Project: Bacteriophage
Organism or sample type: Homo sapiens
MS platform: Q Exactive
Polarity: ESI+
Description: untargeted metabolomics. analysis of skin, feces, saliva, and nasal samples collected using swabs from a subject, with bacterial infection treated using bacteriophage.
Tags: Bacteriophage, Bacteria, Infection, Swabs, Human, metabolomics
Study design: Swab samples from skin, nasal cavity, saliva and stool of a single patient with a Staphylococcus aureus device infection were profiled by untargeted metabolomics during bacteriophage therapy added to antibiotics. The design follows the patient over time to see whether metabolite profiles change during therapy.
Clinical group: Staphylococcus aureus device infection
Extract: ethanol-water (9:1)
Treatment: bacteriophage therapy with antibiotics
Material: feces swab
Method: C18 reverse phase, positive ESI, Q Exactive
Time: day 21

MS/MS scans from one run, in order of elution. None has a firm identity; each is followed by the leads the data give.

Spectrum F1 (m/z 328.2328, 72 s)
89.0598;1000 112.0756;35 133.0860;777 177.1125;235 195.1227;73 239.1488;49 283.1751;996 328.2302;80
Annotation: [M+NH4]+ of C14H30O7; best candidate, uncertain: CCOCCOCCOCCOCCOCCOCCO. (p = 0.63).
Ranked candidates for C14H30O7 [M+NH4]+: CCOCCOCCOCCOCCOCCOCCO 63%; not listed 37%
Assigned peaks: 89.0598 C4H9O2+; 133.0860 C6H13O3+; 177.1125 C8H17O4+; 195.1227 C8H19O5+; 239.1488 C10H23O6+; 283.1751 C12H27O7+; 328.2302 C14H34NO7+ precursor

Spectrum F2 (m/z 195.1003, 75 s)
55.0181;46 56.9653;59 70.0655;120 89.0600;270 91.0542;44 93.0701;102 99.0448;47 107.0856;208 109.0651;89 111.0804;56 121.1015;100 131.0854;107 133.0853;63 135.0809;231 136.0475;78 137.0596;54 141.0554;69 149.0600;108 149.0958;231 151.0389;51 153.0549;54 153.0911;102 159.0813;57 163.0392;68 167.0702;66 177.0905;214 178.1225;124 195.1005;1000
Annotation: Mass differences fit H2O to 177.0905, C2H4 to 167.0702, CH2O2 to 149.0958, CH2O2 + H2O to 131.0854. Fragments with one fitting formula: 153.0911 C9H13O2+, 153.0549 C8H9O3+, 149.0958 C10H13O+, 135.0809 C9H11O+, 131.0854 C10H11+, 121.1015 C9H13+, 111.0804 C7H11O+, 109.0651 C7H9O+, 107.0856 C8H11+, 93.0701 C7H9+, 91.0542 C7H7+, 89.0600 C4H9O2+, 70.0655 C4H8N+, 55.0181 C3H3O+. No confident formula. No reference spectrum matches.

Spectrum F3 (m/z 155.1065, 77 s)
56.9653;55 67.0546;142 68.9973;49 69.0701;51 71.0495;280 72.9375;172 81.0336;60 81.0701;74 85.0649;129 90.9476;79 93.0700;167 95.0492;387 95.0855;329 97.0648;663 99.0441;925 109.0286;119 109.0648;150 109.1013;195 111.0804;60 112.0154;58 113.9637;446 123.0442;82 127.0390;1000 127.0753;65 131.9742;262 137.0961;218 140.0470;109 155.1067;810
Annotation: C9H15O2+; most likely C9H14O2 as [M+H]+. No structure assigned. (p = 0.86).
Assigned peaks: 67.0546 C5H7+; 68.9973 C3HO2+; 69.0701 C5H9+; 71.0495 C4H7O+; 81.0336 C5H5O+; 81.0701 C6H9+; 85.0649 C5H9O+; 93.0700 C7H9+; 95.0492 C6H7O+; 95.0855 C7H11+; 97.0648 C6H9O+; 99.0441 C5H7O2+; 109.0648 C7H9O+; 109.1013 C8H13+; 111.0804 C7H11O+; 127.0753 C7H11O2+; 137.0961 C9H13O+; 155.1067 C9H15O2+ precursor

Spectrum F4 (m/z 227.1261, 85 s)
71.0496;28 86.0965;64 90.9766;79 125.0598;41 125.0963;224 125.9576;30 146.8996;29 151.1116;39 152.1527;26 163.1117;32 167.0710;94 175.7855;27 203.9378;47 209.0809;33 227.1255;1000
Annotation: Fragments with one fitting formula: 163.1117 C11H15O+, 151.1116 C10H15O+, 125.0963 C8H13O+, 125.0598 C7H9O2+, 86.0965 C5H12N+, 71.0496 C4H7O+. No confident formula. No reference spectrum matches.

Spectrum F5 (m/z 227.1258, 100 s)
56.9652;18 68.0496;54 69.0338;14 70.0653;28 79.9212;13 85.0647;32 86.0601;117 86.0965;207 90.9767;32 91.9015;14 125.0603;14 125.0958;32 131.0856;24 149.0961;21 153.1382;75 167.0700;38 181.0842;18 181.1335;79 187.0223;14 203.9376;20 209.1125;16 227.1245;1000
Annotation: Fragments with one fitting formula: 153.1382 C9H17N2+, 149.0961 C10H13O+, 125.0958 C8H13O+, 86.0965 C5H12N+, 85.0647 C5H9O+, 70.0653 C4H8N+, 68.0496 C4H6N+. No confident formula. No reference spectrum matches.

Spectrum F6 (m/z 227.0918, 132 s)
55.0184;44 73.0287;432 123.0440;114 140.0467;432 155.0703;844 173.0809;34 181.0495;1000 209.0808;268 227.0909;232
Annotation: [M+H]+ of C11H14O5, probably COc1cc(C(=O)CCO)cc(OC)c1O. Class: Organooxygen compounds. (p = 0.73).
Ranked candidates for C11H14O5 [M+H]+: COc1cc(C(=O)CCO)cc(OC)c1O 73%; not listed 27%
Assigned peaks: 55.0184 C3H3O+; 73.0287 C3H5O2+; 123.0440 C7H7O2+; 140.0467 C7H8O3+•; 155.0703 C8H11O3+ (piece *c1cc(OC)c(O)c(OC)c1); 181.0495 C9H9O4+; 209.0808 C11H13O4+; 227.0909 C11H15O5+ precursor

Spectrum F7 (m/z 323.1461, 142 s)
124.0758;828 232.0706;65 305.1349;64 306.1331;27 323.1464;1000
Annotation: Ion formula probably C15H24NaO6+. This scan alone may not settle the call.

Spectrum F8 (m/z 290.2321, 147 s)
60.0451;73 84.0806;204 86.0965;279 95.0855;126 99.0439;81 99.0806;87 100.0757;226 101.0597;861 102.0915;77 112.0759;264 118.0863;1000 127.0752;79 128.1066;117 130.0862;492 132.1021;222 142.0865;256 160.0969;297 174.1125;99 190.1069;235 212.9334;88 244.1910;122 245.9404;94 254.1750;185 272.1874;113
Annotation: Ion formula probably C15H32NO4+. (p = 0.53).
Assigned peaks: 60.0451 C2H6NO+; 84.0806 C5H10N+; 86.0965 C5H12N+; 95.0855 C7H11+; 99.0439 C5H7O2+; 99.0806 C6H11O+; 100.0757 C5H10NO+; 101.0597 C5H9O2+; 102.0915 C5H12NO+; 112.0759 C6H10NO+; 118.0863 C5H12NO2+; 127.0752 C7H11O2+; 128.1066 C7H14NO+; 130.0862 C6H12NO2+; 132.1021 C6H14NO2+; 142.0865 C7H12NO2+; 160.0969 C7H14NO3+; 174.1125 C8H16NO3+; 190.1069 C8H16NO4+; 244.1910 C13H26NO3+

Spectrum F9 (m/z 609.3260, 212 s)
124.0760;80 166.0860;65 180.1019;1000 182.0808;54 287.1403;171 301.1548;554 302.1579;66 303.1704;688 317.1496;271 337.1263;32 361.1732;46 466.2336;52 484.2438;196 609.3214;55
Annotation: C33H45N4O7+; most likely C33H44N4O7 as [M+H]+. No structure assigned. (p = 0.82).
Ranked candidates for C33H44N4O7 [M+H]+: CCC1=C(C)C(Cc2[nH]c(Cc3[nH]c(CC4NC(=O)C(C)=C4CCO)c(C)c3CCC(=O)O)c(CCC(=O)O)c2C)NC1=O 30%; CC=C1C(=O)NC(Cc2[nH]c(Cc3[nH]c(=CC4NC(=O)C(C)C4CC)c(=CO)c3CCC(=O)O)c(CCC(=O)O)c2C)C1C 4%; CCC1C(=O)NC(Cc2[nH]c(Cc3[nH]c(C=C4NC(=O)C(C)C4CC)c(C)c3CCC(=O)O)c(CCC(=O)O)c2C)C1=CO 4%; not listed 62%
Assigned peaks: 124.0760 C7H10NO+; 166.0860 C9H12NO2+; 180.1019 C10H14NO2+; 182.0808 C9H12NO3+; 301.1548 C17H21N2O3+; 303.1704 C17H23N2O3+; 317.1496 C17H21N2O4+; 466.2336 C26H32N3O5+; 484.2438 C26H34N3O6+; 609.3214 C33H45N4O7+ precursor

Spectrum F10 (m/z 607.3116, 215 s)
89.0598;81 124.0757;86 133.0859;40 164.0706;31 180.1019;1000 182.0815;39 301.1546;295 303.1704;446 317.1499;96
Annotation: Ion formula probably C33H43N4O7+. Class: Tetrapyrroles and derivatives. (p = 0.89).
Assigned peaks: 124.0757 C7H10NO+; 180.1019 C10H14NO2+; 301.1546 C17H21N2O3+; 303.1704 C17H23N2O3+; 317.1499 C17H21N2O4+

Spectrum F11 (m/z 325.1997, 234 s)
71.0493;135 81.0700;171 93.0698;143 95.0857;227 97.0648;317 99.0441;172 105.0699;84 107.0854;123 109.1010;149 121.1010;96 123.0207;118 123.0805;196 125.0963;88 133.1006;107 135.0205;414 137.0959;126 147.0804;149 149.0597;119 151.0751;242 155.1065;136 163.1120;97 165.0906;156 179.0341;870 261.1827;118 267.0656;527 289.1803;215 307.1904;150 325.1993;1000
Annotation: Ion formula probably C18H29O5+. This scan alone may not settle the call. (p = 0.81).
Assigned peaks: 71.0493 C4H7O+; 81.0700 C6H9+; 93.0698 C7H9+; 95.0857 C7H11+; 97.0648 C6H9O+; 99.0441 C5H7O2+; 105.0699 C8H9+; 107.0854 C8H11+; 109.1010 C8H13+; 121.1010 C9H13+; 123.0805 C8H11O+; 125.0963 C8H13O+; 133.1006 C10H13+; 137.0959 C9H13O+; 147.0804 C10H11O+; 149.0597 C9H9O2+; 151.0751 C9H11O2+; 155.1065 C9H15O2+; 163.1120 C11H15O+; 165.0906 C10H13O2+; 289.1803 C18H25O3+; 307.1904 C18H27O4+; 325.1993 C18H29O5+ precursor

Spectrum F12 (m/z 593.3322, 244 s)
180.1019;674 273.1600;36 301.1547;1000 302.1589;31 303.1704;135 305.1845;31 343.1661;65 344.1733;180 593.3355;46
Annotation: C33H45N4O6+; most likely C33H44N4O6 as [M+H]+. No structure assigned. Class: Tetrapyrroles and derivatives. (p = 0.82).
Ranked candidates for C33H44N4O6 [M+H]+: Urobilinogen, CCC1=C(C)C(Cc2[nH]c(Cc3[nH]c(CC4NC(=O)C(C)=C4CC)c(C)c3CCC(=O)O)c(CCC(=O)O)c2C)NC1=O 30%; not listed 70%
Assigned peaks: 180.1019 C10H14NO2+; 301.1547 C17H21N2O3+; 303.1704 C17H23N2O3+; 343.1661 C19H23N2O4+; 344.1733 C19H24N2O4+•; 593.3355 C33H45N4O6+ precursor

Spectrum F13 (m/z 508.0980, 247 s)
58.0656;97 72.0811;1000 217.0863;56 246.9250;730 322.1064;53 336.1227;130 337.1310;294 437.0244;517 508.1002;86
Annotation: Fragments with one fitting formula: 72.0811 C4H10N+, 58.0656 C3H8N+. No confident formula. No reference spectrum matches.

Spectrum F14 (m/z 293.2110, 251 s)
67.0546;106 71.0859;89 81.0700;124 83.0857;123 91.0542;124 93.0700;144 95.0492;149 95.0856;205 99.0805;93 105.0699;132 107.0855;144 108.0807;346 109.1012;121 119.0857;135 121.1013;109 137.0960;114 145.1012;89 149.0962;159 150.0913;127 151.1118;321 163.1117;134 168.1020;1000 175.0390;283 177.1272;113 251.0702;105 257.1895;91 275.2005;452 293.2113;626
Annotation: Ion formula C18H29O3+; adduct and structure open. (p = 1.00).
Assigned peaks: 67.0546 C5H7+; 71.0859 C5H11+; 81.0700 C6H9+; 83.0857 C6H11+; 91.0542 C7H7+; 93.0700 C7H9+; 95.0492 C6H7O+; 95.0856 C7H11+; 99.0805 C6H11O+; 105.0699 C8H9+; 107.0855 C8H11+; 109.1012 C8H13+; 119.0857 C9H11+; 121.1013 C9H13+; 137.0960 C9H13O+; 145.1012 C11H13+; 149.0962 C10H13O+; 151.1118 C10H15O+; 163.1117 C11H15O+; 177.1272 C12H17O+; 257.1895 C18H25O+; 275.2005 C18H27O2+; 293.2113 C18H29O3+ precursor

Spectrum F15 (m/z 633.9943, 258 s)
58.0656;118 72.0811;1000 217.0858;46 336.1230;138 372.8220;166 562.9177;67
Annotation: Fragments with one fitting formula: 72.0811 C4H10N+, 58.0656 C3H8N+. No confident formula. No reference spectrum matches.

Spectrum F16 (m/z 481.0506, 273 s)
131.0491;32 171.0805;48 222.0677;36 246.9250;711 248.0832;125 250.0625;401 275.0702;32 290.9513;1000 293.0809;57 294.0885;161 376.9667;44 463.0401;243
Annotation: Mass differences fit H2O to 463.0401. Formula candidates: C19H19ClNaO11+, score 0.09. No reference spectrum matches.

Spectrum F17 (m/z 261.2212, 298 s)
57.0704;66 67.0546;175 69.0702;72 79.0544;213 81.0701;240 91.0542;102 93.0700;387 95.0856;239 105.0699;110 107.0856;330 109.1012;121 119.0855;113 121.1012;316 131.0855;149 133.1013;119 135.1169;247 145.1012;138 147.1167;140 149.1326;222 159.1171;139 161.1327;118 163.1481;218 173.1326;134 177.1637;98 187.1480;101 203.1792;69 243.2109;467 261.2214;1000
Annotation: A weak lead: FA 18:3, C18H30O2, [M+H-H2O]+. (p = 0.54).
Assigned peaks: 57.0704 C4H9+; 67.0546 C5H7+; 69.0702 C5H9+; 79.0544 C6H7+; 81.0701 C6H9+; 91.0542 C7H7+; 93.0700 C7H9+; 95.0856 C7H11+; 105.0699 C8H9+; 107.0856 C8H11+; 109.1012 C8H13+; 119.0855 C9H11+; 121.1012 C9H13+; 131.0855 C10H11+; 133.1013 C10H13+; 135.1169 C10H15+; 145.1012 C11H13+; 147.1167 C11H15+; 149.1326 C11H17+; 159.1171 C12H15+; 161.1327 C12H17+; 163.1481 C12H19+; 173.1326 C13H17+; 177.1637 C13H21+; 187.1480 C14H19+; 203.1792 C15H23+; 243.2109 C18H27+; 261.2214 C18H29O+ precursor

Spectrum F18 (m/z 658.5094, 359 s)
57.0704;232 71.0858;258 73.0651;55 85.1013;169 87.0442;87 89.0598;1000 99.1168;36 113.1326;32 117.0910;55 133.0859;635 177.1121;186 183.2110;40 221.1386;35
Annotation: Tentatively C13-Alcohol-10-ethoxylate, CCCCCCCCCCCCCOCCOCCOCCOCCOCCOCCOCCOCCOCCOCCO or a related isomer (C33H68O11, [M+NH4]+). Class: Organooxygen compounds. (p = 0.53).
Ranked candidates for C33H68O11 [M+NH4]+: C13-Alcohol-10-ethoxylate, CCCCCCCCCCCCCOCCOCCOCCOCCOCCOCCOCCOCCOCCOCCO 38%; CC(C)CCCCCCCCCCOCCOCCOCCOCCOCCOCCOCCOCCOCCOCCO 4%; not listed 58%
Assigned peaks: 57.0704 C4H9+; 71.0858 C5H11+; 73.0651 C4H9O+; 85.1013 C6H13+; 87.0442 C4H7O2+; 89.0598 C4H9O2+; 117.0910 C6H13O2+; 133.0859 C6H13O3+; 177.1121 C8H17O4+; 183.2110 C13H27+

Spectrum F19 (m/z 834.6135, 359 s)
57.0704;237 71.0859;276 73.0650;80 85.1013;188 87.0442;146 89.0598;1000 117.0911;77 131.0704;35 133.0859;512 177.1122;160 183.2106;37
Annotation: C41H88NO15+; most likely C41H84O15 as [M+NH4]+. No structure assigned. Class: Organooxygen compounds. (p = 0.83).
Ranked candidates for C41H84O15 [M+NH4]+: CCCCCCCCCCCCCOCCOCCOCCOCCOCCOCCOCCOCCOCCOCCOCCOCCOCCOCCO 28%; CC(C)CCCCCCCCCCOCCOCCOCCOCCOCCOCCOCCOCCOCCOCCOCCOCCOCCOCCO 6%; not listed 66%
Assigned peaks: 57.0704 C4H9+; 71.0859 C5H11+; 73.0650 C4H9O+; 85.1013 C6H13+; 87.0442 C4H7O2+; 89.0598 C4H9O2+; 117.0911 C6H13O2+; 133.0859 C6H13O3+; 177.1122 C8H17O4+
